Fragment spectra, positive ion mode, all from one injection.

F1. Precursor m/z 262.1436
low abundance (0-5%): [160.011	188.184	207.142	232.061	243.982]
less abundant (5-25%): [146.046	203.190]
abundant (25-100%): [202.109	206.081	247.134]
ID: Tentative composition C15H20NO3+. Retention 4452 s. Collision energy 35.

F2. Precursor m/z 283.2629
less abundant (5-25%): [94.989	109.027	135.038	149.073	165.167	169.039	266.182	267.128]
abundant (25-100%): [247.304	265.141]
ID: Tentative composition C18H35O2+. Some main peaks are unassigned, so the spectrum may be mixed. Retention 4262 s. Collision energy 35.

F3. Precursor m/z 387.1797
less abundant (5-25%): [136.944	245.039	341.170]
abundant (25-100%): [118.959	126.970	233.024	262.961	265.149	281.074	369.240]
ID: Tentative composition C22H27O6+. Some main peaks are unassigned, so the spectrum may be mixed. Retention 4333 s. Collision energy 35.

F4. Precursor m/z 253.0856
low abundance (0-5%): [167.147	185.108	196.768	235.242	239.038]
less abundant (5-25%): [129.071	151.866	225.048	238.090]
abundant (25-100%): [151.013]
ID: Tentative composition C16H13O3+. This scan alone may not settle the call. Some main peaks are unassigned, so the spectrum may be mixed. Retention 4471 s. Collision energy 35.

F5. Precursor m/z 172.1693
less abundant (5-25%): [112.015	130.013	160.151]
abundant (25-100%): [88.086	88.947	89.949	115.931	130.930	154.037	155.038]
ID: Tentative composition C10H22NO+. This scan alone may not settle the call. Some main peaks are unassigned, so the spectrum may be mixed. Retention 4305 s. Collision energy 35.

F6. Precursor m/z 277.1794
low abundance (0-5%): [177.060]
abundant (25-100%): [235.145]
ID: Tentative composition C17H25O3+. This scan alone may not settle the call. Some main peaks are unassigned, so the spectrum may be mixed. Retention 4449 s. Collision energy 35.

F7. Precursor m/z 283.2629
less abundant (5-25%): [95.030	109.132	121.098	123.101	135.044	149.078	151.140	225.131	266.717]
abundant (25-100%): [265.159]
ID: Tentative composition C18H35O2+. Some main peaks are unassigned, so the spectrum may be mixed. Retention 4240 s. Collision energy 35.

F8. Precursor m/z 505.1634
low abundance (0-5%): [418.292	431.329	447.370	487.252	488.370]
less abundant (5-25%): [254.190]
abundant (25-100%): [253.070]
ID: Formula candidates: C24H29N2O8S+ 0.30. Retention 4405 s. Collision energy 35.

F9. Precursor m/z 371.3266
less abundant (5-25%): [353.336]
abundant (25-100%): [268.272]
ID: Ion formula C21H43N2O3+; adduct and structure open. This scan alone may not settle the call. Retention 4434 s. Collision energy 35.

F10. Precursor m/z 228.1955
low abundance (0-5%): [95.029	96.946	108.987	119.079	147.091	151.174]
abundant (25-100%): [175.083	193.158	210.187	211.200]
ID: Tentative composition C13H26NO2+. Retention 4209 s. Collision energy 35.

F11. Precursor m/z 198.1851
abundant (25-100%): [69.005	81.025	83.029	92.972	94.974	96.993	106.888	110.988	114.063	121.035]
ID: Tentative composition C12H24NO+. Some main peaks are unassigned, so the spectrum may be mixed. The spectrum may be mixed. Retention 4516 s. Collision energy 35.

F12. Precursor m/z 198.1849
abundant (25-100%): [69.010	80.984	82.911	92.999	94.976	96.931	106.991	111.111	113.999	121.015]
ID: Tentative composition C12H24NO+. Some main peaks are unassigned, so the spectrum may be mixed. The spectrum may be mixed. Retention 4253 s. Collision energy 35.

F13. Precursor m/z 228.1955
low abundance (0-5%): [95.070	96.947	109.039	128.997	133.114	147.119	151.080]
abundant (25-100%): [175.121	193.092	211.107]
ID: Tentative composition C13H26NO2+. Some main peaks are unassigned, so the spectrum may be mixed. Retention 4231 s. Collision energy 35.

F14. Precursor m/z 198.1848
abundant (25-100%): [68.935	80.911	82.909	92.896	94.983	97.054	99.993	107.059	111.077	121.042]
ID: Tentative composition C12H24NO+. Some main peaks are unassigned, so the spectrum may be mixed. Retention 4222 s. Collision energy 35.

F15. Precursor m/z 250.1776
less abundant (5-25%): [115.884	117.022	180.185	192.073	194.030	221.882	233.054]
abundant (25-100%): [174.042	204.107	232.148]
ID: Tentative composition C13H25NNaO2+. Another ion of the same compound would help confirm this. Some main peaks are unassigned, so the spectrum may be mixed. Retention 4205 s. Collision energy 35.

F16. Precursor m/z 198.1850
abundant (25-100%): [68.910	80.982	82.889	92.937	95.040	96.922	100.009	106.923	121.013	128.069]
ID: Tentative composition C12H24NO+. Some main peaks are unassigned, so the spectrum may be mixed. Retention 4277 s. Collision energy 35.

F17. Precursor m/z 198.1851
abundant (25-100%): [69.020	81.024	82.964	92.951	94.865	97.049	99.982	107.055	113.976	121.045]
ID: Tentative composition C12H24NO+. Some main peaks are unassigned, so the spectrum may be mixed. Retention 4331 s. Collision energy 35.

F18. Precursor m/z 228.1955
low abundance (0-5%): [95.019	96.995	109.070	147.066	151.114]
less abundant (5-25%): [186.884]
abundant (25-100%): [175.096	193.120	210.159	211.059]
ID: Tentative composition C13H26NO2+. This scan alone may not settle the call. Some main peaks are unassigned, so the spectrum may be mixed. Retention 4257 s. Collision energy 35.

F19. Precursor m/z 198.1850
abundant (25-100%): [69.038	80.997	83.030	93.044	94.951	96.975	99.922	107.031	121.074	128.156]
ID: Tentative composition C12H24NO+. Some main peaks are unassigned, so the spectrum may be mixed. Retention 4306 s. Collision energy 35.

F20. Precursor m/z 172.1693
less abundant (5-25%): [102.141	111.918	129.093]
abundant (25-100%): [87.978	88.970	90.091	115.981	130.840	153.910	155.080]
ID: Tentative composition C10H22NO+. This scan alone may not settle the call. Some main peaks are unassigned, so the spectrum may be mixed. Retention 4261 s. Collision energy 35.

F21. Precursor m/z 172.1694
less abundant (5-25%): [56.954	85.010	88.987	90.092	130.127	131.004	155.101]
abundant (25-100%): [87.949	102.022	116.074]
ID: Tentative composition C10H22NO+. Some main peaks are unassigned, so the spectrum may be mixed. Retention 4538 s. Collision energy 35.

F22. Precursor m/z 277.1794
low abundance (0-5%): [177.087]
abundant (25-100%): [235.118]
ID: Tentative composition C17H25O3+. This scan alone may not settle the call. Some main peaks are unassigned, so the spectrum may be mixed. Retention 4445 s. Collision energy 35.

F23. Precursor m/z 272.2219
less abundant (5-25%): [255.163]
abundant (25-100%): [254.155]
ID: Tentative composition C15H30NO3+. Some main peaks are unassigned, so the spectrum may be mixed. The spectrum may be mixed. Retention 4284 s. Collision energy 35.

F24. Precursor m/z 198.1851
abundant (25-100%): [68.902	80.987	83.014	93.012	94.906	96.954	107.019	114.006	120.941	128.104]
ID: Tentative composition C12H24NO+. Some main peaks are unassigned, so the spectrum may be mixed. Retention 4196 s. Collision energy 35.

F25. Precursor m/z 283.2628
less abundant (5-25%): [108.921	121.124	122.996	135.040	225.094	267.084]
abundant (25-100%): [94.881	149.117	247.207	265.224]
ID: Tentative composition C18H35O2+. Some main peaks are unassigned, so the spectrum may be mixed. The spectrum may be mixed. Retention 4292 s. Collision energy 35.

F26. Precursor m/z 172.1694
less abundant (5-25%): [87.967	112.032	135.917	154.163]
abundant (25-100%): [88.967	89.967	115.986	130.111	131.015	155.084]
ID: Tentative composition C10H22NO+. Some main peaks are unassigned, so the spectrum may be mixed. Retention 4283 s. Collision energy 35.

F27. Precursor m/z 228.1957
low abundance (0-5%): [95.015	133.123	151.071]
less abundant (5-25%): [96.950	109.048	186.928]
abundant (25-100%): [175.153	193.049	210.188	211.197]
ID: Tentative composition C13H26NO2+. Some main peaks are unassigned, so the spectrum may be mixed. Retention 4311 s. Collision energy 35.

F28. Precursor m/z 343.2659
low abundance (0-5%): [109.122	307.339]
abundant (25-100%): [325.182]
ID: Tentative composition C20H39O2S+. This scan alone may not settle the call. Some main peaks are unassigned, so the spectrum may be mixed. Retention 4492 s. Collision energy 35.

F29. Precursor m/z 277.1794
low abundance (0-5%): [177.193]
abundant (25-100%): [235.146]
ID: Tentative composition C17H25O3+. This scan alone may not settle the call. Some main peaks are unassigned, so the spectrum may be mixed. Retention 4447 s. Collision energy 35.

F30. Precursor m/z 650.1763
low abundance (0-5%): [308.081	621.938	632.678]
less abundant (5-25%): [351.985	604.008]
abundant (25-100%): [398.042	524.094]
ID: Likely multiply charged ion. Another ion of the same compound would help confirm this. Confidence 0.90. The spectrum may be mixed. Retention 4404 s. Collision energy 35.

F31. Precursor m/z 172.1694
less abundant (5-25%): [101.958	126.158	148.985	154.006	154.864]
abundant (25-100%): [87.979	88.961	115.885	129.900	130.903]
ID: Tentative composition C10H22NO+. Some main peaks are unassigned, so the spectrum may be mixed. Retention 4212 s. Collision energy 35.

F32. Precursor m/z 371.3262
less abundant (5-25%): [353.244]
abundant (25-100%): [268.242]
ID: Ion formula C21H43N2O3+; adduct and structure open. This scan alone may not settle the call. Retention 4439 s. Collision energy 35.

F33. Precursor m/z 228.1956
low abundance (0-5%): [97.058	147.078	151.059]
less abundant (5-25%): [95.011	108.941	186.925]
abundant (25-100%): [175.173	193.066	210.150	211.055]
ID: Tentative composition C13H26NO2+. Some main peaks are unassigned, so the spectrum may be mixed. Retention 4284 s. Collision energy 35.

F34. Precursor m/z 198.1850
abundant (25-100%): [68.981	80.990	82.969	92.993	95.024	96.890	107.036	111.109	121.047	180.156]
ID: Tentative composition C12H24NO+. This scan alone may not settle the call. Some main peaks are unassigned, so the spectrum may be mixed. Retention 4436 s. Collision energy 35.

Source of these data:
Mass spectrometer: LTQ-FT (Thermo Fisher Scientific)
Run details: blank or medium control
Data set: LC-MS analysis of parsley
